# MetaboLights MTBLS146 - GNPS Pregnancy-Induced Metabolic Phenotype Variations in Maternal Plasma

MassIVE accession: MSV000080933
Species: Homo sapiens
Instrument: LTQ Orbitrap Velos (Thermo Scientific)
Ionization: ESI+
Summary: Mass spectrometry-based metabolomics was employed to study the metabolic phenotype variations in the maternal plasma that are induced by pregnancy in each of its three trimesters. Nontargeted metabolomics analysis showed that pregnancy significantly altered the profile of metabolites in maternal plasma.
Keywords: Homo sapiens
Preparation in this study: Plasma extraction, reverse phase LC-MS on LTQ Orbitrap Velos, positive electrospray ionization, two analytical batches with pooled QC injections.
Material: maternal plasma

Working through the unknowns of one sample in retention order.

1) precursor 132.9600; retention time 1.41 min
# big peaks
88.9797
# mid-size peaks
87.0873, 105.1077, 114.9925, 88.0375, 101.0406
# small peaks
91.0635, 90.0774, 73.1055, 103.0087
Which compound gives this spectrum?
Likely inorganic or metal-containing ion. A better scan would help confirm this.

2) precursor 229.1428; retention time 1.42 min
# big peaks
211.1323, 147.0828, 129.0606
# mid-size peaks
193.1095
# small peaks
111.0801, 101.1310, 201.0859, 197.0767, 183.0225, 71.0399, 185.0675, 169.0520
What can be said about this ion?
C12H21O4+; most likely C12H20O4 as [M+H]+. No structure assigned.
Fragment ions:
- 111.0801 C7H11O+
- 211.1323 C12H19O3+

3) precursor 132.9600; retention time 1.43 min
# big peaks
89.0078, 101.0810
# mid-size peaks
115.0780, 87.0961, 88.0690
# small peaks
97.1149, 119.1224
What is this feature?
Likely inorganic or metal-containing ion. A better scan would help confirm this.

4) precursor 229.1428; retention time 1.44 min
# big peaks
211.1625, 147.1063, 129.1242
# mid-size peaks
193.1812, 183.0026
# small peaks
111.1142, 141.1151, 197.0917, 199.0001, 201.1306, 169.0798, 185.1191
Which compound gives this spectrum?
Best ion formula, uncertain: C12H21O4+. A better scan would help confirm this. Some main peaks are unassigned, so the spectrum may be mixed.

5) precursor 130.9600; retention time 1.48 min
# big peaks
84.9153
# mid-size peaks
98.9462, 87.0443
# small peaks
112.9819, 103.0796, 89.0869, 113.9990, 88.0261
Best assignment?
Likely inorganic or metal-containing ion. A better scan would help confirm this.

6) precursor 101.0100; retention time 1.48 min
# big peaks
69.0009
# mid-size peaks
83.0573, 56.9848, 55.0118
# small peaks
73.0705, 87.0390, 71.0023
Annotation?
Likely inorganic or metal-containing ion. A better scan would help confirm this.

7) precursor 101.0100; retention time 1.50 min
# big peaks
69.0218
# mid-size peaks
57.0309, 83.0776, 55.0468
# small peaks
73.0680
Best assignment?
Likely inorganic or metal-containing ion. A better scan would help confirm this.

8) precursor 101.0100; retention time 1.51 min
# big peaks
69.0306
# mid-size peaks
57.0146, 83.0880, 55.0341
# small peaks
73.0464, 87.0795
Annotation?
Likely inorganic or metal-containing ion. A better scan would help confirm this.

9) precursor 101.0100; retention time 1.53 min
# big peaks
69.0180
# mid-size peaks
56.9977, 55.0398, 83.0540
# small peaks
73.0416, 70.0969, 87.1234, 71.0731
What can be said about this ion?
Likely inorganic or metal-containing ion. A better scan would help confirm this.

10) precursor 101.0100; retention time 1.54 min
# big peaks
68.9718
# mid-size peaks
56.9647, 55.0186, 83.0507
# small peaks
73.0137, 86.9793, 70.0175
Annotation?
Likely inorganic or metal-containing ion.

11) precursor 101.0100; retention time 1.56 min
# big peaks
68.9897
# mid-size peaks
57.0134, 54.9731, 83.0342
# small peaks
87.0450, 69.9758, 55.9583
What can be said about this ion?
Likely inorganic or metal-containing ion. A better scan would help confirm this.

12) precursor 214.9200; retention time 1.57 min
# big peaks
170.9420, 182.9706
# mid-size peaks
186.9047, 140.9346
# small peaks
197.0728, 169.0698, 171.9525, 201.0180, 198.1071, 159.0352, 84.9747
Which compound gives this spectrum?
Likely inorganic or metal-containing ion. A better scan would help confirm this.

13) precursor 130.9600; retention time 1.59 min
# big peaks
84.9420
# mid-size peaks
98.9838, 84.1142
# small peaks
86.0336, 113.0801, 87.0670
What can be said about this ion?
Likely inorganic or metal-containing ion. A better scan would help confirm this.

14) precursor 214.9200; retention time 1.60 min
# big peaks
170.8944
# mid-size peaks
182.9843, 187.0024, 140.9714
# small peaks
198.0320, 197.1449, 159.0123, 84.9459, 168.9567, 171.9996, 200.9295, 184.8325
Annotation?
Likely inorganic or metal-containing ion.

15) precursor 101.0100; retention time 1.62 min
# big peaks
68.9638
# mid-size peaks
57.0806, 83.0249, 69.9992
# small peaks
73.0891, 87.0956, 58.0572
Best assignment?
Likely inorganic or metal-containing ion. A better scan would help confirm this.
